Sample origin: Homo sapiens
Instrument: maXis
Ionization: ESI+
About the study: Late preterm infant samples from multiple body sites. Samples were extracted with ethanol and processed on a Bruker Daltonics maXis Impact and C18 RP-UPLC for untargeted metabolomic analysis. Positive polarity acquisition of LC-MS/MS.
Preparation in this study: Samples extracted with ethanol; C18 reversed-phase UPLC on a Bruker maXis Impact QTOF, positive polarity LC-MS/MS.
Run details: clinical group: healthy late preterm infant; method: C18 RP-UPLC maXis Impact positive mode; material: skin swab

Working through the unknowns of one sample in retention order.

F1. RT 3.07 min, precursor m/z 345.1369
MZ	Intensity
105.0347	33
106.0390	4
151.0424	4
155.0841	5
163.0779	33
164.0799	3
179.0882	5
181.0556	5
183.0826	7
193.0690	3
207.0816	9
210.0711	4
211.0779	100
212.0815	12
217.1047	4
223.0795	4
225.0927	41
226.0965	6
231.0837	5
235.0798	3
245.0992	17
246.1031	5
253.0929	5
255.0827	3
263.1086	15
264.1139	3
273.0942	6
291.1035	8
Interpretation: C19H21O6+; most likely C19H20O6 as [M+H]+. No structure assigned. A better scan would help confirm this.
Fragment ions: 105.0347 = C7H5O+; 155.0841 = C12H11+; 183.0826 = C13H11O+; 207.0816 = C15H11O+; 211.0779 = C14H11O2+; 225.0927 = C15H13O2+; 245.0992 = C18H13O+; 263.1086 = C18H15O2+ loss of CH6O4; 273.0942 = C19H13O2+ loss of H8O4; 291.1035 = C19H15O3+ loss of 3 H2O
Candidates for C19H20O6 [M+H]+, with the chance of each: 13% carpinontriol B, O=C1CCc2ccc(O)c(c2)-c2cc(ccc2O)CC(O)C(O)C1O; 10% Carpinontriol A, O=C1CC(O)C(O)Cc2ccc(O)c(c2)-c2cc(ccc2O)CC1O; 4% O=C1CC(O)Cc2ccc(O)c(c2)-c2cc(ccc2O)CC(O)C1O; 73% none of these

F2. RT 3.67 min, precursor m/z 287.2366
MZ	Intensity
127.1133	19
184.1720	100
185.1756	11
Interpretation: [M+H]+ of C15H30N2O3, probably carboxymethyl-dimethyl-[3-(octanoylamino)propyl]azanium, CCCCCCCC(=O)NCCC[N+](C)(C)CC(=O)[O-].
Fragment ions: 127.1133 = C8H15O+ (piece *C(=O)CCCCCCC); 184.1720 = C11H22NO+ (piece *CCCNC(=O)CCCCCCC)
Candidates for C15H30N2O3 [M+H]+, with the chance of each: 82% carboxymethyl-dimethyl-[3-(octanoylamino)propyl]azanium, CCCCCCCC(=O)NCCC[N+](C)(C)CC(=O)[O-]; 18% none of these

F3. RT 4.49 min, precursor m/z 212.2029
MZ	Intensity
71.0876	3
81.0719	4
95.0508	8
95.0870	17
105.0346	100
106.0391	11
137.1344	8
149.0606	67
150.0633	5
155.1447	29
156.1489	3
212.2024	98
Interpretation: Best ion formula, uncertain: C13H26NO+.

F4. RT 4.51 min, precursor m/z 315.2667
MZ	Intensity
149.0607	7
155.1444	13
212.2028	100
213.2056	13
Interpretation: Tentatively 2-[3-(decanoylamino)propyl-dimethylazaniumyl]acetate, CCCCCCCCCC(=O)NCCC[N+](C)(C)CC(=O)[O-] (C17H34N2O3, [M+H]+).
Fragment ions: 149.0607 = C9H9O2+; 155.1444 = C10H19O+; 212.2028 = C13H26NO+
Candidates for C17H34N2O3 [M+H]+, with the chance of each: 53% 2-[3-(decanoylamino)propyl-dimethylazaniumyl]acetate, CCCCCCCCCC(=O)NCCC[N+](C)(C)CC(=O)[O-]; 47% none of these

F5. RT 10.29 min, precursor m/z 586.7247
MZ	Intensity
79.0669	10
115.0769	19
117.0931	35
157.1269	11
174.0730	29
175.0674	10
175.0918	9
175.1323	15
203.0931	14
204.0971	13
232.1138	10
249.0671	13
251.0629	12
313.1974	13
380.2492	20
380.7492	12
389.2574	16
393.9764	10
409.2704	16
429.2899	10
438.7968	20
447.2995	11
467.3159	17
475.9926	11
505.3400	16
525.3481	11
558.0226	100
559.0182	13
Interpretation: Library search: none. Formula: undetermined. Fragments with one fitting formula: 117.0931 C6H13O2+.
